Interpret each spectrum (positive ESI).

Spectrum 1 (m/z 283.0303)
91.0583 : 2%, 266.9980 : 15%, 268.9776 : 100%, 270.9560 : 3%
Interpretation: Reads as inorganic or metal-containing ion. Retention time: 922 s.

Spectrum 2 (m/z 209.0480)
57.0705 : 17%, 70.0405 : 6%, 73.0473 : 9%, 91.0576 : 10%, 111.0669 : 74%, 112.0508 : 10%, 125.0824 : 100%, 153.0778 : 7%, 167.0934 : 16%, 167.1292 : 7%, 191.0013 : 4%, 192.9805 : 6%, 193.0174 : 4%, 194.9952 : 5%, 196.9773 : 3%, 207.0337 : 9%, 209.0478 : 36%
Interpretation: Low-mass fragments fit 111.0669 C4H7N4+, 70.0405 C2H4N3+. Retention time: 922 s.

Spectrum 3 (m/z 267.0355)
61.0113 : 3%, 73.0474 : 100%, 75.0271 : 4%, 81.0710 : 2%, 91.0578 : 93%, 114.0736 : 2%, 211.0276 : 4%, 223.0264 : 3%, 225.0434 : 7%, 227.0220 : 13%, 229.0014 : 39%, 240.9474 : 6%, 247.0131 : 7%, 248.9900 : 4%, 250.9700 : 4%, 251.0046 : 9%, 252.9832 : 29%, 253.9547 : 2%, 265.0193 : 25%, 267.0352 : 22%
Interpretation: Reads as metal adduct ion. A better scan would help confirm this. Retention time: 923 s.

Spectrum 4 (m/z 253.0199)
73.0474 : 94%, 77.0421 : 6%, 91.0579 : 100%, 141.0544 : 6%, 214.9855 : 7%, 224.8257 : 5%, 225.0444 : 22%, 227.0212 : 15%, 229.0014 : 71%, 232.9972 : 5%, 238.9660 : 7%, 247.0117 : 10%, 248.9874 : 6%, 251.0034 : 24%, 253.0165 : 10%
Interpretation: Likely iron adduct ion: FeC7H17O4S+. Retention time: 923 s.

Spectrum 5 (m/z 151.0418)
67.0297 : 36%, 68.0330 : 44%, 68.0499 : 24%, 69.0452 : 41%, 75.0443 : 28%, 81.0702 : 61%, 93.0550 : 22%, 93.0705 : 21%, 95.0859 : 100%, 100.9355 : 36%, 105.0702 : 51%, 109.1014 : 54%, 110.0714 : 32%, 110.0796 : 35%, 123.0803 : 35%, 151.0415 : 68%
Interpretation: Low-mass fragments fit 93.0550 C3H9O3+, 75.0443 C3H7O2+. Retention time: 924 s.

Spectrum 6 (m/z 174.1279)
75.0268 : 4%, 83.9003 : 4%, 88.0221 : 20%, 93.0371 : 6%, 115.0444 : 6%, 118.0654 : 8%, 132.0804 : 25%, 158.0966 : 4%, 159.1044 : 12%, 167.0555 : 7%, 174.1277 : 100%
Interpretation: Tentatively 2,2,4-Trimethyl-1,2-dihydroquinoline, CC1=CC(C)(C)Nc2ccccc21 (C12H15N, [M+H]+). Retention time: 924 s.
Peak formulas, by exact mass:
  118.0654: C8H8N+ (C4H8 lost)
  132.0804: C9H10N+ (C3H6 lost)
  158.0966: C11H12N+ (CH4 lost)
  159.1044: C11H13N+•
  174.1277: precursor
Chance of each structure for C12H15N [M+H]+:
  0.53 2,2,4-Trimethyl-1,2-dihydroquinoline, CC1=CC(C)(C)Nc2ccccc21
  0.47 none of these

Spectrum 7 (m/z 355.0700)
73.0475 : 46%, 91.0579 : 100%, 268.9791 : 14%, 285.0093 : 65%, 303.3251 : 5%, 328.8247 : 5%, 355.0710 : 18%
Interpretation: Reads as siloxane background ion. Retention time: 925 s.

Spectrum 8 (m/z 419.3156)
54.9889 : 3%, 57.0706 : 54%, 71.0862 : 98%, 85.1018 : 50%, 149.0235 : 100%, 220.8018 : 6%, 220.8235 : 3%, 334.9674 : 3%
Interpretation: Ion C26H43O4+, likely [M+H]+ of C26H42O4; structure open. Likely class: Benzene and substituted derivatives. Retention time: 925 s.
Peak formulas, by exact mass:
  57.0706: C4H9+
  71.0862: C5H11+
  85.1018: C6H13+
  149.0235: C8H5O3+
Chance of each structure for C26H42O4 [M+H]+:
  0.30 Diisononyl phthalate, CC(C)CCCCCCOC(=O)c1ccccc1C(=O)OCCCCCCC(C)C
  0.05 Bis(3,5,5-trimethylhexyl) phthalate, CC(CCOC(=O)c1ccccc1C(=O)OCCC(C)CC(C)(C)C)CC(C)(C)C
  0.03 bis(2,4-dimethylheptyl) benzene-1,2-dicarboxylate, CCCC(C)CC(C)COC(=O)c1ccccc1C(=O)OCC(C)CC(C)CCC
  0.62 none of these

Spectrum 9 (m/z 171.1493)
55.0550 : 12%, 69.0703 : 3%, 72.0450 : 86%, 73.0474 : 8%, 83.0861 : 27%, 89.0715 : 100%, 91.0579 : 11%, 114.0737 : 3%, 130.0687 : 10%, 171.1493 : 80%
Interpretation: Ion C9H19N2O+, likely [M+H]+ of C9H18N2O; structure open. Retention time: 926 s.
Peak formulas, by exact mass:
  55.0550: C4H7+ (C5H12N2O lost)
  72.0450: C3H6NO+ (C6H13N lost)
  83.0861: C6H11+ (C3H8N2O lost)
  89.0715: C3H9N2O+ (C6H10 lost)
  171.1493: precursor
Chance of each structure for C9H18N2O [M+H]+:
  0.15 3-Cyclohexyl-1,1-dimethylurea, CN(C)C(=O)NC1CCCCC1
  0.85 none of these

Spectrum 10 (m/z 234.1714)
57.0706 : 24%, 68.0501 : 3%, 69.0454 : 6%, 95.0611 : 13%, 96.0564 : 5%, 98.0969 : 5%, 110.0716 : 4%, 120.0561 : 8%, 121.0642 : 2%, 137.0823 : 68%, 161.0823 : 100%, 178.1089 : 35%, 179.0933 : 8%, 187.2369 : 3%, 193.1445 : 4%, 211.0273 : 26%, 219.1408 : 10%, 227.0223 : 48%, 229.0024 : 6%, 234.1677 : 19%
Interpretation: Ion C12H20N5+, likely [M+H]+ of C12H19N5; structure open. Retention time: 926 s.
Peak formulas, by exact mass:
  57.0706: C4H9+ (C8H11N5 lost)
  69.0454: C3H5N2+ (C9H15N3 lost)
  95.0611: C5H7N2+ (C7H13N3 lost)
  96.0564: C4H6N3+ (C8H14N2 lost)
  98.0969: C6H12N+ (C6H8N4 lost)
  120.0561: C6H6N3+ (C6H14N2 lost)
  137.0823: C6H9N4+ (C6H11N lost)
  161.0823: C8H9N4+ (C4H11N lost)
  178.1089: C8H12N5+ (C4H8 lost)
  193.1445: C10H17N4+ (C2H3N lost)

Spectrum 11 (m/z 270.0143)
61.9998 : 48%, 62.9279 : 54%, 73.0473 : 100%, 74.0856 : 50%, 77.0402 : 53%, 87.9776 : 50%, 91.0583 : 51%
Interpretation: Reads as siloxane background ion. A better scan would help confirm this. Retention time: 927 s.

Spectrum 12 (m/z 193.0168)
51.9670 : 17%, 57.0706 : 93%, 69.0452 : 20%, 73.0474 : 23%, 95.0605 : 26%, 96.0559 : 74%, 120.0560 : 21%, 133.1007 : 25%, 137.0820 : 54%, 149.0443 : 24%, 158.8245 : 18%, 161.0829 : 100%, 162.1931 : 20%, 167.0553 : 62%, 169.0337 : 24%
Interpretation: Unassigned. Retention time: 927 s.

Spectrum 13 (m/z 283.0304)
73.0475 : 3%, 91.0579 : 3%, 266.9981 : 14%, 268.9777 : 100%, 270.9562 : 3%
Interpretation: Reads as inorganic or metal-containing ion. Retention time: 927 s.

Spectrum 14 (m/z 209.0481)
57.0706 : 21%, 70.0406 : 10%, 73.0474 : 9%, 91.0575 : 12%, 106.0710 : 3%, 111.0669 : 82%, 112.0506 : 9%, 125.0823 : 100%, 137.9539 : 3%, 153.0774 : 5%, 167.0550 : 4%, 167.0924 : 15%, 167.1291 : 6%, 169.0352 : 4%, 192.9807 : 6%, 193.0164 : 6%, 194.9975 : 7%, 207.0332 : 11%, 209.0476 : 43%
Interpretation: Low-mass fragments fit 111.0669 C4H7N4+. Retention time: 928 s.

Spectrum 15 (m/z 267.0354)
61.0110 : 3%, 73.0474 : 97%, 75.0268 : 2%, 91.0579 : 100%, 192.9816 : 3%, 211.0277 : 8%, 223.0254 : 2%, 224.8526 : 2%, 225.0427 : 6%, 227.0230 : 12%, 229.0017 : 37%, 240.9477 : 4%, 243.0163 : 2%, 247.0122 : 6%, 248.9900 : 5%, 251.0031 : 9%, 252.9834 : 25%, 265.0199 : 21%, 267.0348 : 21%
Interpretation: Reads as inorganic or metal-containing ion. A better scan would help confirm this. Retention time: 928 s.

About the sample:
MS platform: Q Exactive HF
Preparation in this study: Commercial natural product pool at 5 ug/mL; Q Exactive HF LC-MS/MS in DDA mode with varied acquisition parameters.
Sample: dose: 5 ug/mL; method: DDA, Top 7; material: commercial natural products pool
Dataset: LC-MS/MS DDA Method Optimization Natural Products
